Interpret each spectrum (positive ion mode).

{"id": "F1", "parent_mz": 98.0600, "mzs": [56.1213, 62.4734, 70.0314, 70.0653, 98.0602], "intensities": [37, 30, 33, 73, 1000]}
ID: Composition C5H8NO+; not identified further. This scan alone may not settle the call. Retention 0.3 min. Energy setting: 53.

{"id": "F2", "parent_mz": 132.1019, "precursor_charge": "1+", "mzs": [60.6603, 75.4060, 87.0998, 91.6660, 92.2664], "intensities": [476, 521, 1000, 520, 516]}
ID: Composition C6H14NO2+; not identified further. This scan alone may not settle the call. Much of the strong signal is not assigned to this ion. Retention 0.3 min. Energy setting: 53.

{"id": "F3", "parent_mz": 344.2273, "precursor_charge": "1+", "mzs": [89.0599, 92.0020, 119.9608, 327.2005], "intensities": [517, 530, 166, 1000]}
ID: Composition C14H34NO8+; not identified further. This scan alone may not settle the call. Retention 0.3 min. Energy setting: 53.

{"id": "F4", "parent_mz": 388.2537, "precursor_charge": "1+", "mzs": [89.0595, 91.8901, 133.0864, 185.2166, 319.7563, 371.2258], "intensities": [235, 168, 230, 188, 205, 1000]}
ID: Tentative composition C16H38NO9+. This scan alone may not settle the call. Retention 0.3 min. Energy setting: 53.

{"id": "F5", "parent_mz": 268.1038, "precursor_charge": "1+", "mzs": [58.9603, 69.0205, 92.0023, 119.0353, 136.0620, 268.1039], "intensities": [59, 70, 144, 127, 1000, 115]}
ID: Tentatively Adenosine, Nc1ncnc2c1ncn2C1OC(CO)C(O)C1O or a related isomer (C10H13N5O4, [M+H]+). (p = 0.53). Retention 0.3 min. Energy setting: 53.
Structure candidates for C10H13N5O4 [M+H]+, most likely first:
Adenosine, Nc1ncnc2c1ncn2C1OC(CO)C(O)C1O, p=37%
2-(hydroxymethyl)-5-(2-imino-1H-purin-9-yl)oxolane-3,4-diol, N=c1nc2c(c[nH]1)ncn2C1OC(CO)C(O)C1O, p=5%
4-(6-aminopurin-9-yl)-2-(hydroxymethyl)oxolane-3,4-diol, Nc1ncnc2c1ncn2C1(O)COC(CO)C1O, p=4%
2-(6-aminopurin-9-yl)oxane-3,4,5-triol, Nc1ncnc2c1ncn2C1OCC(O)C(O)C1O, p=3%
none of these, p=51%
Peaks:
268.1039: C10H14N5O4+ precursor
136.0620: C5H6N5+
119.0353: C5H3N4+

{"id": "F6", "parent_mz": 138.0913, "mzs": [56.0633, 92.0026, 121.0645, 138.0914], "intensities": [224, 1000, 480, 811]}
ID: Composition C8H12NO+; not identified further. Retention 0.3 min. Energy setting: 53.

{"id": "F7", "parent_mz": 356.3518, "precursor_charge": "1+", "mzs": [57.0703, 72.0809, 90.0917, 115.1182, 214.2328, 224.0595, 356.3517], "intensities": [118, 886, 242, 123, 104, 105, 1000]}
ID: C22H46NO2+; most likely C22H45NO2 as [M+H]+. No structure assigned. (p = 0.89). Retention 0.3 min. Energy setting: 53.
Peaks:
356.3517: C22H46NO2+ precursor
90.0917: C4H12NO+
72.0809: C4H10N+
57.0703: C4H9+

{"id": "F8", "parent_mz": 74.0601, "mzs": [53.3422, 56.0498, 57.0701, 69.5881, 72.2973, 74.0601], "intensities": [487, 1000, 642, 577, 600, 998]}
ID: C3H8NO+; most likely C3H7NO as [M+H]+. No structure assigned. The spectrum may be mixed. Retention 0.3 min. Energy setting: 53.

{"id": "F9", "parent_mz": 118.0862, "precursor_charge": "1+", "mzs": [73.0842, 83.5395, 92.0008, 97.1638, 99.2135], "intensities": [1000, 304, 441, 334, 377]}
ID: Tentative composition C5H12NO2+. This scan alone may not settle the call. Much of the strong signal is not assigned to this ion. Retention 0.3 min. Energy setting: 53.

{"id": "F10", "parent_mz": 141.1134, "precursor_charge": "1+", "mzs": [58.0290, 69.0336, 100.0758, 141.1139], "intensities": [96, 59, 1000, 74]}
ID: Tentative composition C6H13N4+. This scan alone may not settle the call. Retention 0.3 min. Energy setting: 53.

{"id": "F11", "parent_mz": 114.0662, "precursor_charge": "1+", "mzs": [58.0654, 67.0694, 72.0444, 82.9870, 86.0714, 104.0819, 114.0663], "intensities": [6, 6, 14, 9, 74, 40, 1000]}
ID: [M+H]+ of C4H7N3O, probably Creatinine, CN1CC(=O)NC1=N. (p = 0.70). Retention 0.4 min. Energy setting: 53.
Structure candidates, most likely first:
Creatinine, CN1CC(=O)NC1=N as [M+H]+, p=70%
Creatine, CN(CC(=O)O)C(=N)N as [M+H-H2O]+, p=5%
none of these, p=25%
Peaks:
114.0663: C4H8N3O+ precursor
86.0714: C3H8N3+ loss of CO
72.0444: C3H6NO+ loss of CH2N2
58.0654: C3H8N+ loss of CN2O

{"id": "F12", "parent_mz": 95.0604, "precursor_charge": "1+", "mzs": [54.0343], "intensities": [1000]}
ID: Composition C5H7N2+; not identified further. (p = 1.00). Retention 0.4 min. Energy setting: 53.
Peaks:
54.0343: C3H4N+ loss of C2H3N

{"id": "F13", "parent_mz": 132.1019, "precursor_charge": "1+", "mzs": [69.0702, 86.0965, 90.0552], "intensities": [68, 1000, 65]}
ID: Tentatively Leucine, CC(C)CC(N)C(=O)O or a related isomer (C6H13NO2, [M+H]+). Class: Carboxylic acids and derivatives. (p = 0.55). Retention 0.4 min. Energy setting: 53.
Structure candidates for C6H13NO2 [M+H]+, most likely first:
Leucine, CC(C)CC(N)C(=O)O, p=27%
Isoleucine, CCC(C)C(N)C(=O)O, p=10%
none of these, p=63%
Peaks:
90.0552: C3H8NO2+ loss of C3H6
86.0965: C5H12N+ loss of CH2O2
69.0702: C5H9+ loss of CH5NO2

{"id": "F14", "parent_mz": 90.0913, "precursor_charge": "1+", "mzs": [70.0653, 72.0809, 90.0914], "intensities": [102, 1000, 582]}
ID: Tentatively Dimethylethanolamine, CN(C)CCO or a related isomer (C4H11NO, [M+H]+). (p = 0.52). Retention 0.4 min. Energy setting: 53.
Structure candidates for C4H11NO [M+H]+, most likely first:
Dimethylethanolamine, CN(C)CCO, p=45%
none of these, p=55%
Peaks:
90.0914: C4H12NO+ precursor
72.0809: C4H10N+ loss of H2O

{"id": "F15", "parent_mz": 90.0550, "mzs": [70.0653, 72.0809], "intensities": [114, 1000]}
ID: Composition C3H8NO2+; not identified further. Much of the strong signal is not assigned to this ion. The spectrum may be mixed. Retention 0.4 min. Energy setting: 53.

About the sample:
Acquired on: Thermo Q Exactive Orbitrap
Sample: run type: blank
Title: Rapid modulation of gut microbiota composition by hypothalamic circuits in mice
